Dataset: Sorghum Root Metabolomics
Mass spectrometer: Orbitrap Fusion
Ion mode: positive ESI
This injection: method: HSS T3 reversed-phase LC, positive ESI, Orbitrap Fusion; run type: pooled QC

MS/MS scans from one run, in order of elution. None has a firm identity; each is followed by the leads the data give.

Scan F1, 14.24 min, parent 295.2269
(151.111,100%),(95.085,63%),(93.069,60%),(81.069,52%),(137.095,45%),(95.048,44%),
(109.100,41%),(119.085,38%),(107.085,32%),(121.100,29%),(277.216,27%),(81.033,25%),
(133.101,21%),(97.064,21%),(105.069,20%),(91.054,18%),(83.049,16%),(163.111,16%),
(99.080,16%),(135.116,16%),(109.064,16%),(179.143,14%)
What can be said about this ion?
Ion C18H31O3+, likely [M+H]+ of C18H30O3; structure open. Estimated probability 0.92.
Assigned peaks: m/z 277.216 C18H29O2+ loss of H2O; m/z 179.143 C12H19O+; m/z 163.111 C11H15O+; m/z 151.111 C10H15O+; m/z 137.095 C9H13O+; m/z 135.116 C10H15+; m/z 133.101 C10H13+; m/z 121.100 C9H13+; m/z 119.085 C9H11+; m/z 109.100 C8H13+; m/z 109.064 C7H9O+; m/z 107.085 C8H11+; m/z 105.069 C8H9+; m/z 99.080 C6H11O+; m/z 97.064 C6H9O+; m/z 95.085 C7H11+; m/z 95.048 C6H7O+; m/z 93.069 C7H9+; m/z 91.054 C7H7+; m/z 83.049 C5H7O+; m/z 81.069 C6H9+; m/z 81.033 C5H5O+

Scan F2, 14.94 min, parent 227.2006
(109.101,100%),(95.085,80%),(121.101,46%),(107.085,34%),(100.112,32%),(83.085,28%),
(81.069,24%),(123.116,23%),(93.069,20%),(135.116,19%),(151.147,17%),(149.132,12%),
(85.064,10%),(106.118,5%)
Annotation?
Ion C14H27O2+, likely [M+H]+ of C14H26O2; structure open. Estimated probability 0.86.
Structure candidates for C14H26O2 [M+H]+, most likely first: oxacyclopentadecan-8-one, O=C1CCCCCCCOCCCCCC1: 6%; 14-hydroxytetradec-9-en-2-one, CC(=O)CCCCCCC=CCCCCO: 5%; tetradeca-5,9-diene-1,14-diol, OCCCCC=CCCC=CCCCCO: 4%; something else: 85%
Assigned peaks: m/z 151.147 C11H19+ loss of C3H8O2; m/z 149.132 C11H17+ loss of C3H10O2; m/z 123.116 C9H15+; m/z 121.101 C9H13+; m/z 109.101 C8H13+; m/z 107.085 C8H11+; m/z 95.085 C7H11+; m/z 93.069 C7H9+; m/z 85.064 C5H9O+; m/z 83.085 C6H11+; m/z 81.069 C6H9+

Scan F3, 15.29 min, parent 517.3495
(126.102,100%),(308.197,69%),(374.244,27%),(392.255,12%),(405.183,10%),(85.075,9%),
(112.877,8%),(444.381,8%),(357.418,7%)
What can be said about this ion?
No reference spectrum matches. No confident formula. By mass alone: 126.102 C6H12N3+, 85.075 C4H9N2+.

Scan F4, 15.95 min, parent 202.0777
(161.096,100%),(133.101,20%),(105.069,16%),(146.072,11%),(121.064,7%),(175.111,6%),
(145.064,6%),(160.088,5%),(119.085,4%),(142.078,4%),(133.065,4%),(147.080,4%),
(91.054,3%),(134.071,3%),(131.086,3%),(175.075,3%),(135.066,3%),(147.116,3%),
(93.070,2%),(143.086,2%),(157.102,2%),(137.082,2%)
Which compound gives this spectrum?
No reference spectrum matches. No confident formula.

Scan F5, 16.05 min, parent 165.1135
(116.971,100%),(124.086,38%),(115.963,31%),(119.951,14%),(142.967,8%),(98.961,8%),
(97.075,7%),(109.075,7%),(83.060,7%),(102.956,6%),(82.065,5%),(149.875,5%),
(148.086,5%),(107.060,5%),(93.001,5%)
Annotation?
Tentative composition C8H13N4+. The call may need more than this one scan. Much of the strong signal is not assigned to this ion.

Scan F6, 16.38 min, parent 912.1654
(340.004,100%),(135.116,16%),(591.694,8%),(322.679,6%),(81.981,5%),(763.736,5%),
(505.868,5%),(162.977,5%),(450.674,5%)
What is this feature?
Tentatively 3-Hydroxy-3-methylglutaryl-CoA, CC(O)(CC(=O)O)CC(=O)SCCNC(=O)CCNC(=O)C(O)C(C)(C)COP(=O)(O)OP(=O)(O)OCC1OC(n2cnc3c(N)ncnc32)C(O)C1OP(=O)(O)O (C27H44N7O20P3S, [M+H]+). Estimated probability 0.65.
Structure candidates for C27H44N7O20P3S [M+H]+, most likely first: 3-Hydroxy-3-methylglutaryl-CoA, CC(O)(CC(=O)O)CC(=O)SCCNC(=O)CCNC(=O)C(O)C(C)(C)COP(=O)(O)OP(=O)(O)OCC1OC(n2cnc3c(N)ncnc32)C(O)C1OP(=O)(O)O: 65%; something else: 35%
Assigned peaks: m/z 135.116 C10H15+
